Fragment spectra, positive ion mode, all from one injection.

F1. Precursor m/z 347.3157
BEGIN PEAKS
89.0598[100]
151.0966[41] (C6H15O4+ (loss of C14H28))
133.0862[21]
85.1012[10] (C6H13+)
162.1369[6]
END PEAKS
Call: Tentatively 2-[2-(2-tetradecoxyethoxy)ethoxy]ethanol, CCCCCCCCCCCCCCOCCOCCOCCO or a related isomer (C20H42O4, [M+H]+). Likely class: Organooxygen compounds. It comes off at 682 s.
Possible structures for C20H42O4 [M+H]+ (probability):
2-[2-(2-tetradecoxyethoxy)ethoxy]ethanol, CCCCCCCCCCCCCCOCCOCCOCCO 52%
1-[2-[2-(2-hexoxyethoxy)ethoxy]ethoxy]octane, CCCCCCCCOCCOCCOCCOCCCCCC 4%
not listed 44%

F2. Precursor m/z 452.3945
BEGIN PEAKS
89.0597[100]
133.0859[60]
435.3685[30] (C24H51O6+ (loss of NH3))
239.1489[23] (C10H23O6+)
85.1013[17] (C6H13+)
177.1123[12]
97.1013[5] (C7H13+)
151.0964[4] (C6H15O4+)
111.1166[3]
107.0705[2]
285.2769[2]
329.3047[2]
87.0441[2]
189.8395[1]
447.3474[1]
195.1224[1]
83.0857[1]
84.0436[1]
84.9990[1]
END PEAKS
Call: Likely CCCCCCCCCCCCCCOCCOCCOCCOCCOCCO or a close isomer (C24H50O6, [M+NH4]+). It comes off at 680 s.
Possible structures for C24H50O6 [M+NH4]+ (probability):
CCCCCCCCCCCCCCOCCOCCOCCOCCOCCO 73%
not listed 27%

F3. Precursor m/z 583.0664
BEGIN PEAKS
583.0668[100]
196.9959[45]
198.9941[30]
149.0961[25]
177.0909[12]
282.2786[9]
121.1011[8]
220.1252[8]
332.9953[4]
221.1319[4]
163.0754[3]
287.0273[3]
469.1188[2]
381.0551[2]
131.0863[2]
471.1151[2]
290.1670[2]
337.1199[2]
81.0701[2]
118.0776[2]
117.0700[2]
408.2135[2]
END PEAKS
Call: Fragments with one fitting formula: 149.0961 C10H13O+, 121.1011 C9H13+. It comes off at 683 s.

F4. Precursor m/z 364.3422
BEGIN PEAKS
89.0598[100]
151.0966[70] (C6H15O4+)
133.0859[26]
347.3160[23] (C20H43O4+ (loss of NH3))
85.1013[11] (C6H13+)
107.0705[5] (C4H11O3+)
97.1013[3]
83.0857[2]
285.2795[1]
197.2254[1]
END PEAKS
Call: Tentatively 2-[2-(2-tetradecoxyethoxy)ethoxy]ethanol, CCCCCCCCCCCCCCOCCOCCOCCO or a related isomer (C20H42O4, [M+NH4]+). Likely class: Organooxygen compounds. It comes off at 682 s.
Possible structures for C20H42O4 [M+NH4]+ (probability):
2-[2-(2-tetradecoxyethoxy)ethoxy]ethanol, CCCCCCCCCCCCCCOCCOCCOCCO 61%
not listed 39%

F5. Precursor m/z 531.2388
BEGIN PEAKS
531.2382[100] (C33H31N4O3+ (precursor))
513.2287[73] (C33H29N4O2+ (loss of H2O))
498.2056[13] (C32H26N4O2+•)
246.9934[9]
165.0910[8] (C10H13O2+)
503.2385[4]
358.7848[2]
170.9629[2]
399.7845[2]
191.9001[2]
498.3442[2]
91.9086[2]
216.0685[2]
END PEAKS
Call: Best ion formula, uncertain: C33H31N4O3+. Another ion of the same compound would help confirm this. It comes off at 685 s.

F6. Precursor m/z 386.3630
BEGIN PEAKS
134.1175[100] (C6H16NO2+)
368.3524[73] (C23H46NO2+ (loss of H2O))
116.1070[71] (C6H14NO+)
98.0964[57] (C6H12N+)
207.1013[18]
310.3099[17] (C20H40NO+ (loss of C3H8O2))
177.1276[9] (C12H17O+)
87.0443[8] (C4H7O2+)
311.2939[6] (C20H39O2+ (loss of C3H9NO))
121.0650[3]
368.3873[3]
95.0856[2]
163.0757[2]
85.1013[2]
89.0711[2]
301.9017[2]
220.9929[1]
246.0856[1]
END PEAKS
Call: Tentatively N,N-bis(2-hydroxypropyl)heptadecanamide, CCCCCCCCCCCCCCCCC(=O)N(CC(C)O)CC(C)O or a related isomer (C23H47NO3, [M+H]+). It comes off at 681 s.
Possible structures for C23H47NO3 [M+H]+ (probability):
N,N-bis(2-hydroxypropyl)heptadecanamide, CCCCCCCCCCCCCCCCC(=O)N(CC(C)O)CC(C)O 57%
not listed 43%

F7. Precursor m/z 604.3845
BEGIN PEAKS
177.1274[100] (C12H17O+ from *Cc1cc(C)c(O)c(C(C)(C)C)c1)
263.1640[57] (C16H23O3+ from *CCOC(=O)CCc1cc(C)c(O)c(C(C)(C)C)c1)
207.1017[48] (C12H15O3+)
87.0442[28] (C4H7O2+)
121.0649[13] (C8H9O+)
163.0754[11] (C10H11O2+)
219.1376[5] (C14H19O2+ from *C(=O)CCc1cc(C)c(O)c(C(C)(C)C)c1)
475.2361[2]
143.9930[1]
577.0473[1]
107.9671[1]
162.0101[1]
END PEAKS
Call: Likely Cc1cc(CCC(=O)OCCOCCOCCOC(=O)CCc2cc(C)c(O)c(C(C)(C)C)c2)cc(C(C)(C)C)c1O (C34H50O8, [M+NH4]+). It comes off at 685 s.
Possible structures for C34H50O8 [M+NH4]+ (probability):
Cc1cc(CCC(=O)OCCOCCOCCOC(=O)CCc2cc(C)c(O)c(C(C)(C)C)c2)cc(C(C)(C)C)c1O 85%
not listed 15%

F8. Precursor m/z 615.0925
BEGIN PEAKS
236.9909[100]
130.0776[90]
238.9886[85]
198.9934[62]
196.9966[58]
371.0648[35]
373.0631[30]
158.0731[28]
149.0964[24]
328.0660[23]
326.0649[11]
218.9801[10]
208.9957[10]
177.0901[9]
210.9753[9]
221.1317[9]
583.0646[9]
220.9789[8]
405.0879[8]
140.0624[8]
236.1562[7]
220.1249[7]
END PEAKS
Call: Fragments with one fitting formula: 149.0964 C10H13O+. It comes off at 686 s.

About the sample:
Source given for the study: environmental samples
Instrument: Q Exactive
Preparation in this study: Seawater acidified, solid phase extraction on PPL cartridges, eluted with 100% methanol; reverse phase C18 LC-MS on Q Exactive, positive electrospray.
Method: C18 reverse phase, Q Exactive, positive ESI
Extract: solid phase extraction (PPL), methanol
Material: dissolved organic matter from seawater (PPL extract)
Data set: Lab ETNP 2017 and 2018
